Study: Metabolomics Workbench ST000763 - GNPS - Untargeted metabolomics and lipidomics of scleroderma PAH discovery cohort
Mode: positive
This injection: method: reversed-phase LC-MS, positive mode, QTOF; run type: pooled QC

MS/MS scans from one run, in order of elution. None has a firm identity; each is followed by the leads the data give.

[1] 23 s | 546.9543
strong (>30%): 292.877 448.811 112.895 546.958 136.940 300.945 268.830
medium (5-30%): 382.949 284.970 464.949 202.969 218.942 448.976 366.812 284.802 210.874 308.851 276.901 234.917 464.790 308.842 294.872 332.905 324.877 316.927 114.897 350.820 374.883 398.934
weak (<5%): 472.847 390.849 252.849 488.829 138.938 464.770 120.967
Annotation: Reads as inorganic or metal-containing ion.

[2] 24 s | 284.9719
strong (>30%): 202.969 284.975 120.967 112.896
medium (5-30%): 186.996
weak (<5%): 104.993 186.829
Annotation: Reads as inorganic or metal-containing ion.

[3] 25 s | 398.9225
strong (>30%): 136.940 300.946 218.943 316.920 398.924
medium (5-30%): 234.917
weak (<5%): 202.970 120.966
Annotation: Reads as inorganic or metal-containing ion.

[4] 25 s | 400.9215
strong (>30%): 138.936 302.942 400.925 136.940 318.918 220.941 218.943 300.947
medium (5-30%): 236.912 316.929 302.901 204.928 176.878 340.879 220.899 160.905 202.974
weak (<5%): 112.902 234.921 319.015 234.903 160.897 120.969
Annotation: Reads as inorganic or metal-containing ion.

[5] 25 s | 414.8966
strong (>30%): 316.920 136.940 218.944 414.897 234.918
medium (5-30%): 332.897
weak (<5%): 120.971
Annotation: Reads as inorganic or metal-containing ion.

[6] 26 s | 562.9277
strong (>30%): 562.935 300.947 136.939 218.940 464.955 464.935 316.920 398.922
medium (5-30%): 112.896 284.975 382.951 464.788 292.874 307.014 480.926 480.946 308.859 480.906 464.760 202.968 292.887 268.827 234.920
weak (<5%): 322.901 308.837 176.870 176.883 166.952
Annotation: Reads as inorganic or metal-containing ion.

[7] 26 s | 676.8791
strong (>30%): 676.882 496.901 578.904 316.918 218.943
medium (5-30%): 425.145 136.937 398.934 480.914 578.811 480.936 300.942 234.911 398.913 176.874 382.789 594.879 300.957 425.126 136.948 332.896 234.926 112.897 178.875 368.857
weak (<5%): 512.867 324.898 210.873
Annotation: Reads as inorganic or metal-containing ion. This scan alone may not settle the call.

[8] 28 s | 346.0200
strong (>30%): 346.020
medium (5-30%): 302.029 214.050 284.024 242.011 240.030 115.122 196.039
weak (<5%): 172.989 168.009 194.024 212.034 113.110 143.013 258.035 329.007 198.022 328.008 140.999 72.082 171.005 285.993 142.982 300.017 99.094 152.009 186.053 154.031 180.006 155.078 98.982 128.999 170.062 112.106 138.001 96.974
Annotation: Reads as metal adduct ion.

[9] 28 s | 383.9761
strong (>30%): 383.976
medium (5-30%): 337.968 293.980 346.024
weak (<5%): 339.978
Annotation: Reads as inorganic or metal-containing ion.

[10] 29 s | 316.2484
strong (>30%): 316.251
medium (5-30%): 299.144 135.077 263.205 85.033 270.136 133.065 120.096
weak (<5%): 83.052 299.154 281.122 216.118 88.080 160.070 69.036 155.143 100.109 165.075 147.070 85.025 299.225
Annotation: Ion formula C17H34NO4+; adduct and structure open. This scan alone may not settle the call.

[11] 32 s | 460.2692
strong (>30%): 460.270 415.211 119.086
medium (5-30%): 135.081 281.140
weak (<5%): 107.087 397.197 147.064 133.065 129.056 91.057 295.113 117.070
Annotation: Tentative composition C26H38NO6+.
Fragment ions: 460.270: C26H38NO6+ precursor; 415.211: C24H31O6+ (C2H7N lost); 281.140: C15H21O5+; 135.081: C9H11O+; 119.086: C9H11+

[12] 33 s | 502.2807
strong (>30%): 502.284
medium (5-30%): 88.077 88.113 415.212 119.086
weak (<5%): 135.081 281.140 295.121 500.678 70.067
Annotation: Low-mass fragments fit 119.086 C9H11+, 88.113 C5H14N+. No confident formula. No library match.

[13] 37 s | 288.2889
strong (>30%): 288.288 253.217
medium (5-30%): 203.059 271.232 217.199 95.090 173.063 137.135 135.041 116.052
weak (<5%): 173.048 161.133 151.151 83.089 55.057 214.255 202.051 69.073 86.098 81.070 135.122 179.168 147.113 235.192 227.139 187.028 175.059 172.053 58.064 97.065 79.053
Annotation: Low-mass fragments fit 86.098 C5H12N+. No confident formula. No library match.

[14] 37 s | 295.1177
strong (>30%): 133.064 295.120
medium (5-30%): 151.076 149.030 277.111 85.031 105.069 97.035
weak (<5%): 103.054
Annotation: Tentative composition C15H19O6+. Another ion of the same compound would help confirm this.

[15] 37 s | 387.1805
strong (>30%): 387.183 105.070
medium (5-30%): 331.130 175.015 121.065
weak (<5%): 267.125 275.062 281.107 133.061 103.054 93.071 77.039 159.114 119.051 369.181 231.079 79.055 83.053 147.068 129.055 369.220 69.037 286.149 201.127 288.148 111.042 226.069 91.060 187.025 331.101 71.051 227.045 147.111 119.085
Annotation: Tentatively Cc1ccc(C2OC3COC(c4ccc(C)cc4)OC3C(C(O)CO)O2)cc1 (C22H26O6, [M+H]+).
Structure candidates for C22H26O6 [M+H]+, most likely first: Cc1ccc(C2OC3COC(c4ccc(C)cc4)OC3C(C(O)CO)O2)cc1, p=51%; Cc1ccc(C2OCC(C(O)C(O)C3COC(c4ccc(C)cc4)O3)O2)cc1, p=5%; none of these, p=44%
Fragment ions: 387.183: C22H27O6+ precursor; 267.125: C14H19O5+; 121.065: C8H9O+; 105.070: C8H9+

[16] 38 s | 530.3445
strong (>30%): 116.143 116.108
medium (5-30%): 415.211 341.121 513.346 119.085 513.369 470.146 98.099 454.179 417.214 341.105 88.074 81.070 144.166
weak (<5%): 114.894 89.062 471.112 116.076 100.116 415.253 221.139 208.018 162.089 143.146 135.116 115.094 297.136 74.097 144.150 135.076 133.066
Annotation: Low-mass fragments fit 119.085 C9H11+, 116.143 C7H18N+, 116.108 C6H14NO+, 81.070 C6H9+. Tentative formulas, best first: C24H53NO9P+ 0.12. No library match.
